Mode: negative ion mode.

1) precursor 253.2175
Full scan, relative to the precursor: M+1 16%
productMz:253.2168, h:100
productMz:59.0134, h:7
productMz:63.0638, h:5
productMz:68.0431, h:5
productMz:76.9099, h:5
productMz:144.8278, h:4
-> Tentative composition C16H29O2-. Eluted at 7.9 min. Collision energy 35.

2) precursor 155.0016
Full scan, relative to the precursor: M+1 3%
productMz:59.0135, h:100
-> Tentative composition C3H7O5S-. The call may need more than this one scan. Eluted at 7.9 min. Collision energy 35.
Peak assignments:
  59.0135: C2H3O2- (loss of CH4O3S)
Structure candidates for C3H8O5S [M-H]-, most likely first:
  LLQ, O=S(=O)(O)CC(O)CO, p=45%
  2,2-dihydroxypropane-1-sulfonic acid, CC(O)(O)CS(=O)(=O)O, p=3%
  not listed, p=52%

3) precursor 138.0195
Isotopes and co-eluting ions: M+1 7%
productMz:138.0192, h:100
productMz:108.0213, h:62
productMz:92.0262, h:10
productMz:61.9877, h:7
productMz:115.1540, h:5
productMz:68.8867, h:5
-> Ion formula C6H4NO3-; adduct and structure open. Eluted at 7.8 min. Collision energy 35.

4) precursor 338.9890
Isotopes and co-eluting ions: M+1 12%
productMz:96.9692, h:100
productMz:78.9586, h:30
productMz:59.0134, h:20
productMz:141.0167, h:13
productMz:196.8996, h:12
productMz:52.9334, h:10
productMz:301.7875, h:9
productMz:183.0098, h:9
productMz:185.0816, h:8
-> Ion C6H13O12P2-, likely [M-H]- of C6H14O12P2; structure open. Class: Organooxygen compounds. Eluted at 7.8 min. Collision energy 35.
Peak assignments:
  59.0134: C2H3O2-
  78.9586: O3P-
  96.9692: H2O4P-
Structure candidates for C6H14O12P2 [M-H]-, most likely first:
  1,6-di-O-phosphono-fructose, O=C(COP(=O)(O)O)C(O)C(O)C(O)COP(=O)(O)O, p=23%
  Fosfructose, O=P(O)(O)OCC1OC(O)(COP(=O)(O)O)C(O)C1O, p=11%
  Glucose-1,6-diphosphate, O=P(O)(O)OCC1OC(OP(=O)(O)O)C(O)C(O)C1O, p=9%
  Fructose 2,6-bisphosphate, O=P(O)(O)OCC1OC(CO)(OP(=O)(O)O)C(O)C1O, p=5%
  not listed, p=52%

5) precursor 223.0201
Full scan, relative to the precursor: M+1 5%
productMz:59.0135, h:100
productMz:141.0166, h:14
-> Likely salt cluster ion: C6H9O6Na2-. Eluted at 7.8 min. Collision energy 35.

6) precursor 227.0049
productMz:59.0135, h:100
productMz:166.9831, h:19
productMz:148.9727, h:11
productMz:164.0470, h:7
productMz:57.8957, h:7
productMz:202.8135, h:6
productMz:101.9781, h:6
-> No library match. Candidate ion formulas, none certain: C6H11O5S2- (72% of fragment height). The spectrum may be mixed. Eluted at 7.8 min. Collision energy 35.

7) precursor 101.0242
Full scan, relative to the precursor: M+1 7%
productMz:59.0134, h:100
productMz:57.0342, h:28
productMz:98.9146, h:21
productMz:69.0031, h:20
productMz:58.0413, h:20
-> Tentative composition C4H5O3-. Eluted at 7.8 min. Collision energy 35.
Peak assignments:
  57.0342: C3H5O- (loss of CO2)
  59.0134: C2H3O2- (loss of C2H2O)

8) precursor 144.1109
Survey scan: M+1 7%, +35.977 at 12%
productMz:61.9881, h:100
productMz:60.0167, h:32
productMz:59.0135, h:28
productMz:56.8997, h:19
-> Ion formula C8H15O2-; adduct and structure open. The selected precursor is its M+1 isotope peak. Eluted at 7.8 min. Collision energy 35.

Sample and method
Organism or sample type: Vibrio cholerae
MS platform: Thermo Fusion Orbitrap
Run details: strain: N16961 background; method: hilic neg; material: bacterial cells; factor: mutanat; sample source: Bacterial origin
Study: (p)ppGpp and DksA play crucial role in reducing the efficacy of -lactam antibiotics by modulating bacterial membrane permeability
